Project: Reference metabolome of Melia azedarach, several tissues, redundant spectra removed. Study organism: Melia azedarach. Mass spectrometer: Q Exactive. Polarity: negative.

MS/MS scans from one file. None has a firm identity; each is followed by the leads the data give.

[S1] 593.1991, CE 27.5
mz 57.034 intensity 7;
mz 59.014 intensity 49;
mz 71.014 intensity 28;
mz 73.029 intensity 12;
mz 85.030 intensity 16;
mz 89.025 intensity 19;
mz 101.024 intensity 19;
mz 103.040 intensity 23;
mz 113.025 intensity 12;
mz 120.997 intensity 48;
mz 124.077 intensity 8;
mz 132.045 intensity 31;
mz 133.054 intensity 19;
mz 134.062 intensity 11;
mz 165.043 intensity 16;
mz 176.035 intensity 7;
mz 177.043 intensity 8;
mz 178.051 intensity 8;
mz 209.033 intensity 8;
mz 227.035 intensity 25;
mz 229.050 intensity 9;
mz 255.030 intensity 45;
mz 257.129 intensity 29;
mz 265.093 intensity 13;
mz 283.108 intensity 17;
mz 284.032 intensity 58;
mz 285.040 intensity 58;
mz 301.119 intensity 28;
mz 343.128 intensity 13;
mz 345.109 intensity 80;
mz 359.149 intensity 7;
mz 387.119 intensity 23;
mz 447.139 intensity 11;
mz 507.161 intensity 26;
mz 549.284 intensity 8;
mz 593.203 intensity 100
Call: Fragments with one fitting formula: 132.045 C8H6NO-, 124.077 C7H10NO-, 113.025 C5H5O3-, 103.040 C4H7O3-, 101.024 C4H5O3-, 89.025 C3H5O3-, 85.030 C4H5O2-, 73.029 C3H5O2-, 71.014 C3H3O2-, 59.014 C2H3O2-, 57.034 C3H5O-. Possible markers: 113.025 (hexuronic acid or hexose fragment), 89.025 (lactate).

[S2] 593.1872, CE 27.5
mz 57.034 intensity 11 C3H5O-;
mz 69.034 intensity 5 C4H5O-;
mz 99.009 intensity 8 C4H3O3-;
mz 115.004 intensity 9 C4H3O4-;
mz 123.082 intensity 4 C8H11O-;
mz 125.024 intensity 3;
mz 134.037 intensity 10 C8H6O2-•;
mz 137.097 intensity 15 C9H13O-;
mz 139.004 intensity 4;
mz 149.024 intensity 3;
mz 149.061 intensity 8 C9H9O2-;
mz 150.032 intensity 8;
mz 153.092 intensity 4 C9H13O2-;
mz 153.129 intensity 4;
mz 161.024 intensity 13 C9H5O3-;
mz 163.113 intensity 4 C11H15O-;
mz 165.056 intensity 9 C9H9O3-;
mz 165.128 intensity 8 C11H17O-;
mz 175.025 intensity 8 C6H7O6-;
mz 177.019 intensity 16 C9H5O4-;
mz 178.027 intensity 6;
mz 179.035 intensity 3;
mz 181.123 intensity 15 C11H17O2-;
mz 183.139 intensity 16 C11H19O2-;
mz 193.051 intensity 26 C10H9O4-;
mz 193.124 intensity 4;
mz 195.067 intensity 4 C10H11O4-;
mz 211.134 intensity 34 C12H19O3-;
mz 233.046 intensity 13 C12H9O5-;
mz 255.124 intensity 100 C13H19O5-;
mz 277.035 intensity 33 C13H9O7-;
mz 319.046 intensity 19 C15H11O8-;
mz 337.056 intensity 14;
mz 341.103 intensity 4;
mz 389.124 intensity 4 C20H21O8-;
mz 593.195 intensity 3 C28H33O14- precursor
Call: Ion C28H33O14-, likely [M-H]- of C28H34O14; structure open.

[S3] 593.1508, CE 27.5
mz 93.035 intensity 1;
mz 107.014 intensity 2;
mz 135.009 intensity 1;
mz 151.003 intensity 3;
mz 159.045 intensity 1;
mz 163.004 intensity 2;
mz 185.061 intensity 2;
mz 187.040 intensity 3;
mz 197.061 intensity 1;
mz 199.040 intensity 1;
mz 211.039 intensity 3;
mz 213.056 intensity 2;
mz 227.035 intensity 32 C13H7O4-;
mz 228.038 intensity 1;
mz 229.051 intensity 11 C13H9O4-;
mz 239.035 intensity 2;
mz 240.042 intensity 1;
mz 241.050 intensity 1;
mz 255.030 intensity 56;
mz 256.037 intensity 5;
mz 257.045 intensity 7;
mz 267.028 intensity 1;
mz 284.033 intensity 67 C15H8O6-•;
mz 285.040 intensity 90;
mz 286.045 intensity 3;
mz 593.151 intensity 100 C27H29O15- precursor
Call: Tentatively kaempferol-3-O-rutinoside, CC1OC(OCC2OC(Oc3c(-c4ccc(O)cc4)oc4cc(O)cc(O)c4c3=O)C(O)C(O)C2O)C(O)C(O)C1O or a related isomer (C27H30O15, [M-H]-). Class: Flavonoids.
Possible structures for C27H30O15 [M-H]- (probability): kaempferol-3-O-rutinoside, CC1OC(OCC2OC(Oc3c(-c4ccc(O)cc4)oc4cc(O)cc(O)c4c3=O)C(O)C(O)C2O)C(O)C(O)C1O, p=67% | Kaempferol-3-O-glucoside-3''-rhamnoside, CC1OC(OC2C(O)C(CO)OC(Oc3c(-c4ccc(O)cc4)oc4cc(O)cc(O)c4c3=O)C2O)C(O)C(O)C1O, p=3% | Kaempferol-7-O-neohesperidoside, CC1OC(OC2C(Oc3c(-c4ccc(O)cc4)oc4cc(O)cc(O)c4c3=O)OC(CO)C(O)C2O)C(O)C(O)C1O, p=3% | other, p=27%

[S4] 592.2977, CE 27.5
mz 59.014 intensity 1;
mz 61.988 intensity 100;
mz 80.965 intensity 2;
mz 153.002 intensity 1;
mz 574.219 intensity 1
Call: Candidate ion formulas, none certain: C28H50NO8S2-, score 0.62.

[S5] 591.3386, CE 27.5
mz 57.034 intensity 2;
mz 59.014 intensity 100 C2H3O2-;
mz 61.988 intensity 8;
mz 71.014 intensity 18 C3H3O2-;
mz 73.029 intensity 5 C3H5O2-;
mz 78.959 intensity 2;
mz 83.014 intensity 3;
mz 85.030 intensity 9 C4H5O2-;
mz 87.045 intensity 1;
mz 89.024 intensity 3;
mz 94.981 intensity 1;
mz 95.014 intensity 2;
mz 99.009 intensity 2;
mz 99.045 intensity 4 C5H7O2-;
mz 101.024 intensity 9 C4H5O3-;
mz 103.040 intensity 2;
mz 113.025 intensity 11 C5H5O3-;
mz 121.030 intensity 4 C7H5O2-;
mz 125.025 intensity 2;
mz 135.045 intensity 2;
mz 143.035 intensity 2;
mz 143.108 intensity 3;
mz 147.045 intensity 11 C9H7O2-;
mz 159.029 intensity 2;
mz 161.046 intensity 6 C6H9O5-;
mz 343.285 intensity 3;
mz 429.192 intensity 3;
mz 487.270 intensity 2;
mz 487.328 intensity 30 C26H47O8-;
mz 489.214 intensity 3;
mz 505.338 intensity 15;
mz 506.344 intensity 1;
mz 531.256 intensity 2;
mz 547.328 intensity 3;
mz 559.235 intensity 3;
mz 591.339 intensity 3 C29H51O12- precursor
Call: Ion C29H51O12-, likely [M-H]- of C29H52O12; structure open.

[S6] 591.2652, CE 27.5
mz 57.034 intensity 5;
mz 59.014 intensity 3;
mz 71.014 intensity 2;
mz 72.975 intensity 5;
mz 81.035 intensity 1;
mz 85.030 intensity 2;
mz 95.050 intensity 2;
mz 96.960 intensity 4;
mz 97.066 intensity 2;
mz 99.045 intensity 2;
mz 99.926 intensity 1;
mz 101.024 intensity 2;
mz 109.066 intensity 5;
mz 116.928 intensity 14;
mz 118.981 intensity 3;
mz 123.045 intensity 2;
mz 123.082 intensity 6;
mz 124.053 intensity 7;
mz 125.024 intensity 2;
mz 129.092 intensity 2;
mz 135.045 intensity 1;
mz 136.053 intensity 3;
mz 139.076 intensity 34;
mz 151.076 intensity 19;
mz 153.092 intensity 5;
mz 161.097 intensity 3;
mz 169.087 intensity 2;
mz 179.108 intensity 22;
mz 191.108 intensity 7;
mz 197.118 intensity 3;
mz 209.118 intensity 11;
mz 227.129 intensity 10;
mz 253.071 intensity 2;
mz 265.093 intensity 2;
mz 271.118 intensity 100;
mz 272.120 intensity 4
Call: Fragments with one fitting formula: 123.082 C8H11O-, 57.034 C3H5O-.

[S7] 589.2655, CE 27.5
mz 59.014 intensity 100 C2H3O2-;
mz 61.988 intensity 3;
mz 71.014 intensity 1;
mz 85.029 intensity 1;
mz 147.045 intensity 1;
mz 209.118 intensity 1;
mz 503.264 intensity 3;
mz 545.336 intensity 4;
mz 589.259 intensity 1
Call: Tentative composition C31H41O11-.
Possible structures for C31H42O11 [M-H]- (probability): CC(=O)OC(C1CC(C)C(=O)O1)C(C)C1C2C3(O)OC4(CCC12C)C(CCC1C(C)(C)OC2CC(=O)OC21C4O)C3=O, p=42% | other, p=58%

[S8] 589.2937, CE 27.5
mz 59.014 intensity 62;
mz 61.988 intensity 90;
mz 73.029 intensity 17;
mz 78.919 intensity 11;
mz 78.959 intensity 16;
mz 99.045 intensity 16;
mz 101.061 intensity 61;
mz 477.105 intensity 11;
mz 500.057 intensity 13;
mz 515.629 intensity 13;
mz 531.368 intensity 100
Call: Fragments with one fitting formula: 101.061 C5H9O2-, 99.045 C5H7O2-, 73.029 C3H5O2-, 59.014 C2H3O2-.

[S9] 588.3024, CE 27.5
mz 57.035 intensity 4 C3H5O-;
mz 59.014 intensity 13 C2H3O2-;
mz 61.988 intensity 2;
mz 71.014 intensity 7 C3H3O2-;
mz 71.050 intensity 2 C4H7O-;
mz 81.035 intensity 5 C5H5O-;
mz 83.050 intensity 23 C5H7O-;
mz 85.030 intensity 13 C4H5O2-;
mz 86.025 intensity 3 C3H4NO2-;
mz 89.024 intensity 3 C3H5O3-;
mz 97.066 intensity 2 C6H9O-;
mz 99.045 intensity 2 C5H7O2-;
mz 101.024 intensity 3 C4H5O3-;
mz 101.061 intensity 2 C5H9O2-;
mz 103.040 intensity 27 C4H7O3-;
mz 115.076 intensity 4 C6H11O2-;
mz 125.061 intensity 6 C7H9O2-;
mz 127.040 intensity 2 C6H7O3-;
mz 127.113 intensity 7 C8H15O-;
mz 141.056 intensity 5 C7H9O3-;
mz 142.087 intensity 2 C7H12NO2-;
mz 145.051 intensity 5 C6H9O4-;
mz 153.129 intensity 2 C10H17O-;
mz 169.050 intensity 5 C8H9O4-;
mz 169.123 intensity 13 C10H17O2-;
mz 182.155 intensity 2 C11H20NO-;
mz 188.093 intensity 6 C8H14NO4-;
mz 212.093 intensity 2 C10H14NO4-;
mz 212.166 intensity 3 C12H22NO2-;
mz 247.082 intensity 2;
mz 265.093 intensity 10 C10H17O8-;
mz 322.203 intensity 2 C18H28NO4-;
mz 340.213 intensity 3;
mz 375.131 intensity 2 C16H23O10-;
mz 382.223 intensity 2 C20H32NO6-;
mz 588.302 intensity 100 C28H46NO12- precursor
Call: Tentative composition C28H46NO12-.

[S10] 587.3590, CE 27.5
mz 59.014 intensity 100 C2H3O2-;
mz 61.988 intensity 2
Call: Tentative composition C34H51O8-.

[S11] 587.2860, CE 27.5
mz 59.014 intensity 100 C2H3O2-;
mz 99.045 intensity 1;
mz 105.019 intensity 1;
mz 121.030 intensity 12 C7H5O2-
Call: Tentative composition C32H43O10-.

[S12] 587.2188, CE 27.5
mz 57.034 intensity 1;
mz 59.014 intensity 17 C2H3O2-;
mz 71.014 intensity 8 C3H3O2-;
mz 85.029 intensity 10 C4H5O2-;
mz 89.024 intensity 12 C3H5O3-;
mz 101.024 intensity 7 C4H5O3-;
mz 103.040 intensity 19 C4H7O3-;
mz 113.025 intensity 4 C5H5O3-;
mz 119.035 intensity 4 C4H7O4-;
mz 265.093 intensity 100 C10H17O8-;
mz 266.096 intensity 3
Call: Tentative composition C23H39O17-.

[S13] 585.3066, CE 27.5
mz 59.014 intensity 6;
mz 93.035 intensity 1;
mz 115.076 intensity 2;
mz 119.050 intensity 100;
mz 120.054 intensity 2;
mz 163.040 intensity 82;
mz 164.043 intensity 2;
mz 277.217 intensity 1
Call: Candidate ion formulas, none certain: C33H45O9-, score 0.86; C26H50O12P-, score 0.10. Top candidate: [M-H]- of C33H46O9. If C33H45O9-: assigned ions: 163.040 C9H7O3-, 119.050 C8H7O-, 59.014 C2H3O2-.

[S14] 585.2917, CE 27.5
mz 59.014 intensity 18 C2H3O2-;
mz 60.993 intensity 15 CHO3-;
mz 61.988 intensity 10;
mz 71.014 intensity 3;
mz 71.092 intensity 1;
mz 83.050 intensity 2;
mz 85.030 intensity 92 C4H5O2-;
mz 87.009 intensity 1;
mz 87.045 intensity 1;
mz 88.004 intensity 1;
mz 88.988 intensity 100 C2HO4-;
mz 89.024 intensity 13 C3H5O3-;
mz 96.960 intensity 1;
mz 99.009 intensity 3;
mz 99.045 intensity 11 C5H7O2-;
mz 101.024 intensity 2;
mz 109.066 intensity 1;
mz 121.029 intensity 2;
mz 147.045 intensity 11 C9H7O2-;
mz 147.082 intensity 2;
mz 159.080 intensity 1;
mz 173.061 intensity 1;
mz 189.092 intensity 2;
mz 425.237 intensity 1;
mz 437.193 intensity 1;
mz 439.213 intensity 2;
mz 443.244 intensity 2;
mz 451.247 intensity 5;
mz 469.260 intensity 3;
mz 481.264 intensity 5;
mz 499.271 intensity 9;
mz 501.234 intensity 1;
mz 503.225 intensity 1;
mz 543.260 intensity 35;
mz 544.264 intensity 3;
mz 553.247 intensity 1
Call: Tentative composition C29H45O12-.

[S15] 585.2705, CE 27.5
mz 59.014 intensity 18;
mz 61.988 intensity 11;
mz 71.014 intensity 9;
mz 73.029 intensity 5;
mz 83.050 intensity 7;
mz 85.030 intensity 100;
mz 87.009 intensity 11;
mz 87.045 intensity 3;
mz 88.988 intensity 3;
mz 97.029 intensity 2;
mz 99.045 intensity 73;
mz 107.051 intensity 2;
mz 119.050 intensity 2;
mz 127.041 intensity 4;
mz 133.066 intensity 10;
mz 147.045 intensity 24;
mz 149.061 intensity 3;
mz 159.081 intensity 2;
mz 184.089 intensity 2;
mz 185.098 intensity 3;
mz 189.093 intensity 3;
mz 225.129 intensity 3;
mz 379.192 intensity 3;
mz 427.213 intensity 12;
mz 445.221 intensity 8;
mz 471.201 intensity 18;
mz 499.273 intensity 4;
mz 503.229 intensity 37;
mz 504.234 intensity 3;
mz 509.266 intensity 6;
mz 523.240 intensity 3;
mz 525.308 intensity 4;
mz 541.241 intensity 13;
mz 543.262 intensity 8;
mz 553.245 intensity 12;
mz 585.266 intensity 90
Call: Precursor loses CH4O to 553.245. Fragments with one fitting formula: 99.045 C5H7O2-, 87.009 C3H3O3-, 85.030 C4H5O2-, 83.050 C5H7O-, 71.014 C3H3O2-, 59.014 C2H3O2-.

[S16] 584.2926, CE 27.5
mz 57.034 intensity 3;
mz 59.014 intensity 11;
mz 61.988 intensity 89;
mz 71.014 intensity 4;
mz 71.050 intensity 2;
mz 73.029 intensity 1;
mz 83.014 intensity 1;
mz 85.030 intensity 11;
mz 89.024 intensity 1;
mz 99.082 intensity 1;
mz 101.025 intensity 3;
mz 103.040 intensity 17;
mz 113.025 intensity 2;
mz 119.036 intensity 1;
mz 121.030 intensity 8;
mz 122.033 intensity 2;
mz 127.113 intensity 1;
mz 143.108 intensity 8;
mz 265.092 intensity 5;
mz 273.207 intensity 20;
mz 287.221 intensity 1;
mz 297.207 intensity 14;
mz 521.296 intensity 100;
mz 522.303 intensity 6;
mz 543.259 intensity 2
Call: Fragments with one fitting formula: 143.108 C8H15O2-, 103.040 C4H7O3-, 85.030 C4H5O2-, 59.014 C2H3O2-.
